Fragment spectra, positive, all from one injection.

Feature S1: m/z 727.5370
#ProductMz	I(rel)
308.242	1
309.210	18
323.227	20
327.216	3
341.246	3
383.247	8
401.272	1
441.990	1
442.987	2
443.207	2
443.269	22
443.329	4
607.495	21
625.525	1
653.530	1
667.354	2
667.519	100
Precursor loses C2H4O2 to 667.519. Ranked ion formulas (unconfirmed): C40H76N2O7P+ (90% of fragment height). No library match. RT = 3.3 min

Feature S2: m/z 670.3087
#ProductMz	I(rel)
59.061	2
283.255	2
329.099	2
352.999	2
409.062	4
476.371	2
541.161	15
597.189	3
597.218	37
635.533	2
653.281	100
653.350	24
Ranked ion formulas (unconfirmed): C36H43F3N3O6+ (74% of fragment height). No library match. RT = 3.9 min

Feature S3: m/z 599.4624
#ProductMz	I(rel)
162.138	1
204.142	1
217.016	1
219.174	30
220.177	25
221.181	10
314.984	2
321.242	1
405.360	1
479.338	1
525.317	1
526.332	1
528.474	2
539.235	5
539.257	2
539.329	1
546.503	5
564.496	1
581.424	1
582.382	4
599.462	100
Best ion formula, uncertain: C36H64NaO5+. Another ion of the same compound would help confirm this. RT = 3.4 min

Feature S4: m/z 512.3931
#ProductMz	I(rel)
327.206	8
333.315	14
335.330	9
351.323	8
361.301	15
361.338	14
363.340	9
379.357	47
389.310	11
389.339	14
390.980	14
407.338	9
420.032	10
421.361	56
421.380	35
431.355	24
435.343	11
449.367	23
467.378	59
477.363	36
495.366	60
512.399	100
No confident formula. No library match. RT = 4.0 min

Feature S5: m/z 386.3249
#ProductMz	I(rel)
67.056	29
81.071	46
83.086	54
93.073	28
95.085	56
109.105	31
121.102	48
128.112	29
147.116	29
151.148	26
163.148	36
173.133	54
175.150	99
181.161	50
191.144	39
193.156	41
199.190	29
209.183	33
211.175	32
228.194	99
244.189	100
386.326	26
Fragments with one fitting formula: 173.133 C13H17+, 151.148 C11H19+, 121.102 C9H13+, 95.085 C7H11+, 83.086 C6H11+, 81.071 C6H9+. No confident formula. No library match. RT = 3.4 min

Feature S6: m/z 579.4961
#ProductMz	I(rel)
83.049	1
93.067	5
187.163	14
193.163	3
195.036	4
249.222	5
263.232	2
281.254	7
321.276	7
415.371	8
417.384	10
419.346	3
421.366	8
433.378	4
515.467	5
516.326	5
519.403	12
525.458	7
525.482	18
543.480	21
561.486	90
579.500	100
Best ion formula, uncertain: C36H67O5+. RT = 3.9 min.
Peak formulas, by exact mass: 249.222 = C17H29O+; 421.366 = C27H49O3+; 515.467 = C31H63O5+; 543.480 = C36H63O3+; 561.486 = C36H65O4+; 579.500 = C36H67O5+ precursor

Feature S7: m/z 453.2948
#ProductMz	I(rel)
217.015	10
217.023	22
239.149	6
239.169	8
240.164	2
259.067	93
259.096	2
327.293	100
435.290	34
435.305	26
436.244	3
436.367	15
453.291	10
Likely formula C22H45O7P ([M+H]+, ion C22H46O7P+). RT = 3.3 min

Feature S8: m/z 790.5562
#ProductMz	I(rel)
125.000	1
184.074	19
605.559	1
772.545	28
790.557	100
Best ion formula, uncertain: C42H81NO10P+. A better scan would help confirm this. RT = 3.5 min

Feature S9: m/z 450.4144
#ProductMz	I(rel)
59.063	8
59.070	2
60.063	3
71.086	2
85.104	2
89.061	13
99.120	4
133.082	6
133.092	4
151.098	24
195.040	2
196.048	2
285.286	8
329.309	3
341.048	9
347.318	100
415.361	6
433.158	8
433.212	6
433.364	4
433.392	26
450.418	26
Likely formula C25H52O5 ([M+NH4]+, ion C25H56NO5+). A better scan would help confirm this. RT = 3.9 min.
Peak formulas, by exact mass: 347.318 = C20H43O4+; 433.392 = C25H53O5+; 450.418 = C25H56NO5+ precursor

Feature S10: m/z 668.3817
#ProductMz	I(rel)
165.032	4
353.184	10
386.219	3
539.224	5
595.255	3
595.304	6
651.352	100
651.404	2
No confident formula. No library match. RT = 3.8 min

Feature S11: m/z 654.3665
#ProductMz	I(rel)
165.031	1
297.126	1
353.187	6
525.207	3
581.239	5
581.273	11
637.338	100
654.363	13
Ranked ion formulas (unconfirmed): C40H49FN3O4+ (90% of fragment height). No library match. RT = 3.5 min

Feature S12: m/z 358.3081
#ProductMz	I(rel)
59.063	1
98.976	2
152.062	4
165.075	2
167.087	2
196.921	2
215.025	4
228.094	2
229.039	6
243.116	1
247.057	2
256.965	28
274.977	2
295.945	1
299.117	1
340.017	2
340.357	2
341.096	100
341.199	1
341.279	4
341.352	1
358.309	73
Ion formula C22H41NNaO+; adduct and structure open. Another ion of the same compound would help confirm this. Much of the strong signal is not assigned to this ion. RT = 4.0 min

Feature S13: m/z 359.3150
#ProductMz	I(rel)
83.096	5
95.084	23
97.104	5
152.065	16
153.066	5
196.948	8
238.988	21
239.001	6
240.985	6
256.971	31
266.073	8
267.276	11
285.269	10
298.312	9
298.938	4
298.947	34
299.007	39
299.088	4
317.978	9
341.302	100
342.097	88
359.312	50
Best ion formula, uncertain: C21H43O4+. RT = 3.8 min

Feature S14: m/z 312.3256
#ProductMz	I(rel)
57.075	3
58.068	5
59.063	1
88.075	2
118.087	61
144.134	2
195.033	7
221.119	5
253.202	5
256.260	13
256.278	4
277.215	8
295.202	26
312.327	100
Best ion formula, uncertain: C20H42NO+. This spectrum alone may not be enough to confirm it. RT = 3.8 min

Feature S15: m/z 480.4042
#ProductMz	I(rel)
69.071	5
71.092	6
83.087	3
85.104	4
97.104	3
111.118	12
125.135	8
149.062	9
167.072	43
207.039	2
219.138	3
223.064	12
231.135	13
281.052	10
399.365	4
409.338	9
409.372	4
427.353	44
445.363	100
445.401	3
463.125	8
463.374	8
Fragments with one fitting formula: 111.118 C8H15+, 69.071 C5H9+. No confident formula. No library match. RT = 3.8 min

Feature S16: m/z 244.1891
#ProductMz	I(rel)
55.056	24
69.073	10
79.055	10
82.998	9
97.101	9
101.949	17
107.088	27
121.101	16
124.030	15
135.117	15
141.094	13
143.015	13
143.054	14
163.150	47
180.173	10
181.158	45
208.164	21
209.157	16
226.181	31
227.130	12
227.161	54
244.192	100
Ion formula C13H26NO3+; adduct and structure open. A better scan would help confirm this. RT = 3.4 min

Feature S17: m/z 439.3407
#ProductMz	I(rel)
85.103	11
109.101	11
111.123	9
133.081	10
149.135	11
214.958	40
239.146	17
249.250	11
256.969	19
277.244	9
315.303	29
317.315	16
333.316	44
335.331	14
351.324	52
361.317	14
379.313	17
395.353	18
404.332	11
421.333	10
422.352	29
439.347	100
Ion formula C26H47O5+; adduct and structure open. A better scan would help confirm this. RT = 4.1 min

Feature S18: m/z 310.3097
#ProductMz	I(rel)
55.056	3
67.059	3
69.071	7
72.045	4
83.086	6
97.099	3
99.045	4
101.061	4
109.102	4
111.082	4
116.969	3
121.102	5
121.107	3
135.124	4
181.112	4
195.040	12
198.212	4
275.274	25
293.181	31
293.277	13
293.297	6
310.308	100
Precursor loses H2O + NH3 to 275.274. Fragments with one fitting formula: 111.082 C7H11O+, 109.102 C8H13+, 101.061 C5H9O2+, 83.086 C6H11+, 72.045 C3H6NO+, 69.071 C5H9+. No confident formula. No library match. RT = 3.7 min

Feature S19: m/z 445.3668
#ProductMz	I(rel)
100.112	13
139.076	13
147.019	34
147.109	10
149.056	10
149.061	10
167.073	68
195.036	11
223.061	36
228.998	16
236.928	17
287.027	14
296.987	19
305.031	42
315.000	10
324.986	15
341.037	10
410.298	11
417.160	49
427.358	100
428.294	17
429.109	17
Best ion formula, uncertain: C29H49O3+. RT = 3.9 min

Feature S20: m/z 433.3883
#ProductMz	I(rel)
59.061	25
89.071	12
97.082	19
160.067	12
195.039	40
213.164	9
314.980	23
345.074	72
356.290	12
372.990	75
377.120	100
Best ion formula, uncertain: C25H53O5+. Another ion of the same compound would help confirm this. RT = 3.9 min

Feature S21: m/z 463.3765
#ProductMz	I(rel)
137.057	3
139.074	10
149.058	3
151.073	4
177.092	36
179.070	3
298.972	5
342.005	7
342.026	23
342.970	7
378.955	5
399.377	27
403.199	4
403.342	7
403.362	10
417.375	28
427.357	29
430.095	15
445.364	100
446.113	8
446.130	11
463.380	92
Best ion formula, uncertain: C29H51O4+. A better scan would help confirm this. RT = 3.5 min

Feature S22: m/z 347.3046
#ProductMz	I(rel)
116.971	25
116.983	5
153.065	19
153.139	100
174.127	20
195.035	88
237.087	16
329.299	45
Best ion formula, uncertain: C20H44O2P+. A better scan would help confirm this. RT = 3.3 min

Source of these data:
Species: Homo sapiens
Method: QTOF positive mode
Time: baseline before first ECT
Treatment: electroconvulsive therapy
Material: blood plasma
Clinical group: treatment-resistant depression
Data set: Metabolomics Workbench ST000775 - GNPS - Michigan Biomarkers for Refractory Depression (Bluebird) metabolomics pilot study
Tags: Metabolomics Workbench, ST000775, MS analysis
